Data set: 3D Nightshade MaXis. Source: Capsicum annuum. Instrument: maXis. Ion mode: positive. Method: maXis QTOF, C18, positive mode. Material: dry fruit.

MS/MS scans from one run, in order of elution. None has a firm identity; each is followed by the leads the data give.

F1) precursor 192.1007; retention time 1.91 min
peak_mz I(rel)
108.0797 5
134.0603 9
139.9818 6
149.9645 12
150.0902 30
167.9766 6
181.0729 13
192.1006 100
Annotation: Composition C11H14NO2+; not identified further. This scan alone may not settle the call.
Peak formulas, by exact mass: 108.0797 C7H10N+ loss of C4H4O2 | 134.0603 C8H8NO+ loss of C3H6O | 150.0902 C9H12NO+ loss of C2H2O | 192.1006 precursor

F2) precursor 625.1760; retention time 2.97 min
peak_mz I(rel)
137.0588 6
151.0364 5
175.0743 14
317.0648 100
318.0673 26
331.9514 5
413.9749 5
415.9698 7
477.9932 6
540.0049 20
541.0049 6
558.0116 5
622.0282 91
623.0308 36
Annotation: Composition C28H33O16+; not identified further. Some main peaks are unassigned, so the spectrum may be mixed.

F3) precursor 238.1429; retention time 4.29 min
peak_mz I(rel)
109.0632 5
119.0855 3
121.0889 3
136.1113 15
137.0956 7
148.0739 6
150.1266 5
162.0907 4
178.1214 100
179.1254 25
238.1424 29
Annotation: Ion C13H20NO3+, likely [M+H]+ of C13H19NO3; structure open.
Peak formulas, by exact mass: 136.1113 C9H14N+ loss of C4H6O3 | 137.0956 C9H13O+ loss of C4H7NO2 | 150.1266 C10H16N+ loss of C3H4O3 | 162.0907 C10H12NO+ loss of C3H8O2 | 178.1214 C11H16NO+ loss of C2H4O2 | 238.1424 precursor

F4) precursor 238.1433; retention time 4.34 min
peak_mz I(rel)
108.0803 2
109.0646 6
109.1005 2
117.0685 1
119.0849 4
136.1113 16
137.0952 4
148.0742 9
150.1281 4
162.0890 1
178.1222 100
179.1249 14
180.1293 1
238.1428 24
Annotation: Ion C13H20NO3+, likely [M+H]+ of C13H19NO3; structure open.
Peak formulas, by exact mass: 109.0646 C7H9O+ loss of C6H11NO2 | 136.1113 C9H14N+ loss of C4H6O3 | 137.0952 C9H13O+ loss of C4H7NO2 | 178.1222 C11H16NO+ loss of C2H4O2 | 238.1428 precursor

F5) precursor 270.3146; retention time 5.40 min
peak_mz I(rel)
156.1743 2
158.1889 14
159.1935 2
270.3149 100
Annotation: Likely Dimethyldioctylammonium, CCCCCCCC[N+](C)(C)CCCCCCCC (C18H40N, [M]+). Likely class: Organonitrogen compounds.
Candidates for C18H40N [M]+, with the chance of each: Dimethyldioctylammonium, CCCCCCCC[N+](C)(C)CCCCCCCC 83% | something else 17%
Peak formulas, by exact mass: 156.1743 C10H22N+ loss of C8H18 | 158.1889 C10H24N+ loss of C8H16 | 270.3149 precursor

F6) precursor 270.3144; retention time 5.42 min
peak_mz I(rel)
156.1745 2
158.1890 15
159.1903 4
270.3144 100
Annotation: Likely Dimethyldioctylammonium, CCCCCCCC[N+](C)(C)CCCCCCCC (C18H40N, [M]+). Likely class: Organonitrogen compounds.
Candidates for C18H40N [M]+, with the chance of each: Dimethyldioctylammonium, CCCCCCCC[N+](C)(C)CCCCCCCC 83% | something else 17%
Peak formulas, by exact mass: 156.1745 C10H22N+ loss of C8H18 | 158.1890 C10H24N+ loss of C8H16 | 270.3144 precursor

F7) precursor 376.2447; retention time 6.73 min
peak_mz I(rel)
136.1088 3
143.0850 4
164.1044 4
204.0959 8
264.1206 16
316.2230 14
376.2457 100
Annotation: Ion C20H35NNaO4+, likely [M+Na]+ of C20H35NO4; structure open.
Peak formulas, by exact mass: 136.1088 C7H15NNa+ | 143.0850 C11H11+ | 164.1044 C8H15NNaO+ | 264.1206 C12H19NNaO4+ loss of C8H16 | 316.2230 C18H31NNaO2+ loss of C2H4O2 | 376.2457 precursor

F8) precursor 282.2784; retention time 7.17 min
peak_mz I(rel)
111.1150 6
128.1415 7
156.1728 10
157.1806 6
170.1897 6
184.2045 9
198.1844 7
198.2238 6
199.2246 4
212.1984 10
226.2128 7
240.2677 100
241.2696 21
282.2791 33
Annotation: Ion C18H36NO+, likely [M+H]+ of C18H35NO; structure open. This scan alone may not settle the call.
Peak formulas, by exact mass: 170.1897 C11H24N+ loss of C7H12O | 184.2045 C12H26N+ loss of C6H10O | 198.1844 C12H24NO+ loss of C6H12 | 240.2677 C16H34N+ loss of C2H2O | 282.2791 precursor

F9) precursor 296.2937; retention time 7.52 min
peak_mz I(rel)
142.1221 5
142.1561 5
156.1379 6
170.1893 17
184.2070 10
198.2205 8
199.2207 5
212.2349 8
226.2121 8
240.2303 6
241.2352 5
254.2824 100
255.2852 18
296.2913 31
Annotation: Ion C19H38NO+, likely [M+H]+ of C19H37NO; structure open.
Candidates for C19H37NO [M+H]+, with the chance of each: CCCCCCCCC=CCCCCCCCNC(C)=O (in silico) 19% | something else 81%
Peak formulas, by exact mass: 142.1221 C8H16NO+ loss of C11H22 | 156.1379 C9H18NO+ loss of C10H20 | 170.1893 C11H24N+ loss of C8H14O | 184.2070 C12H26N+ loss of C7H12O | 198.2205 C13H28N+ loss of C6H10O | 240.2303 C15H30NO+ loss of C4H8 | 254.2824 C17H36N+ loss of C2H2O | 296.2913 precursor

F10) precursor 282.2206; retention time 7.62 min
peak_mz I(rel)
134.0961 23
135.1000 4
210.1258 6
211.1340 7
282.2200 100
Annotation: Tentatively N-phenyl-4-(2,4,4-trimethylpentan-2-yl)aniline, CC(C)(C)CC(C)(C)c1ccc(Nc2ccccc2)cc1 (C20H27N, [M+H]+). Likely class: Benzene and substituted derivatives.
Candidates for C20H27N [M+H]+, with the chance of each: N-phenyl-4-(2,4,4-trimethylpentan-2-yl)aniline, CC(C)(C)CC(C)(C)c1ccc(Nc2ccccc2)cc1 58% | DBDPA, CC(C)(C)c1ccc(Nc2ccc(C(C)(C)C)cc2)cc1 10% | 4-(2-methylheptan-2-yl)-N-phenylaniline, CCCCCC(C)(C)c1ccc(Nc2ccccc2)cc1 6% | something else 26%
Peak formulas, by exact mass: 134.0961 C9H12N+ loss of C11H16 | 282.2200 precursor

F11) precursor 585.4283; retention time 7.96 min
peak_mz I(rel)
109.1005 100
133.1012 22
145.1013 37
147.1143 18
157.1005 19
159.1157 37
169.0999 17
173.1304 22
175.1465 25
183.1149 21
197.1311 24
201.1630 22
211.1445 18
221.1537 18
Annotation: Ion C40H57O3+, likely [M+H]+ of C40H56O3; structure open. Likely class: Prenol lipids.
Candidates for C40H56O3 [M+H]+, with the chance of each: Antheraxanthin, CC(C=CC=C(C)C=CC1=C(C)CC(O)CC1(C)C)=CC=CC=C(C)C=CC=C(C)C=CC12OC1(C)CC(O)CC2(C)C 24% | capsanthin, CC(C=CC=C(C)C=CC(=O)C1(C)CC(O)CC1(C)C)=CC=CC=C(C)C=CC=C(C)C=CC1=C(C)CC(O)CC1(C)C 21% | CC(=O)CCCC(C)(C)C(=O)C=CC(C)=CC=CC(C)=CC=CC=C(C)C=CC=C(C)C=CC12OC1(C)CCCC2(C)C 4% | something else 51%
Peak formulas, by exact mass: 109.1005 C8H13+ | 133.1012 C10H13+ | 145.1013 C11H13+ | 157.1005 C12H13+ | 159.1157 C12H15+ | 169.0999 C13H13+ | 197.1311 C15H17+ | 201.1630 C15H21+ | 221.1537 C14H21O2+

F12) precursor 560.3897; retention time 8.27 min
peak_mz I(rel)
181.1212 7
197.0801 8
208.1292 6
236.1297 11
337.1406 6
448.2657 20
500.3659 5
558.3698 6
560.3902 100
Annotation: Tentative composition C31H55NNaO6+. This scan alone may not settle the call.
Peak formulas, by exact mass: 197.0801 C10H13O4+ | 208.1292 C10H19NNaO2+ | 236.1297 C13H18NO3+ | 448.2657 C23H39NNaO6+ loss of C8H16 | 560.3902 precursor

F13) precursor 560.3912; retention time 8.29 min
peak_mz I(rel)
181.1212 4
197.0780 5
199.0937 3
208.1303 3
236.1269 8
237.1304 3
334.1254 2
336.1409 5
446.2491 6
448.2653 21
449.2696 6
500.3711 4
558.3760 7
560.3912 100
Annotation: Ion C31H55NNaO6+, likely [M+Na]+ of C31H55NO6; structure open. This scan alone may not settle the call.
Peak formulas, by exact mass: 197.0780 C8H14NaO4+ | 199.0937 C8H16NaO4+ | 208.1303 C10H19NNaO2+ | 334.1254 C15H21NNaO6+ | 336.1409 C15H23NNaO6+ | 446.2491 C23H37NNaO6+ loss of C8H18 | 448.2653 C23H39NNaO6+ loss of C8H16 | 500.3711 C29H51NNaO4+ loss of C2H4O2 | 560.3912 precursor

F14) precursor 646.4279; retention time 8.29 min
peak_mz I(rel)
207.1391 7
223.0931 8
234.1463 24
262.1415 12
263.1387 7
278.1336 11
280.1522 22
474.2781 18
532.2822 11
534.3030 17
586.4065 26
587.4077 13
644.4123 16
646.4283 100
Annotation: Ion C35H61NNaO8+, likely [M+Na]+ of C35H61NO8; structure open. This scan alone may not settle the call.
Peak formulas, by exact mass: 207.1391 C13H19O2+ | 223.0931 C10H16NaO4+ | 234.1463 C12H21NNaO2+ | 534.3030 C27H45NNaO8+ loss of C8H16 | 586.4065 C33H57NNaO6+ loss of C2H4O2 | 646.4283 precursor

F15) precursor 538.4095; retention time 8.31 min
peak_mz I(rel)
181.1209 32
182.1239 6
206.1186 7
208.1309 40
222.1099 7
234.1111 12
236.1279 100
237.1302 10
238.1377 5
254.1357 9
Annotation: Tentative composition C31H56NO6+.
Peak formulas, by exact mass: 181.1209 C11H17O2+ | 206.1186 C12H16NO2+ | 234.1111 C13H16NO3+ | 236.1279 C13H18NO3+
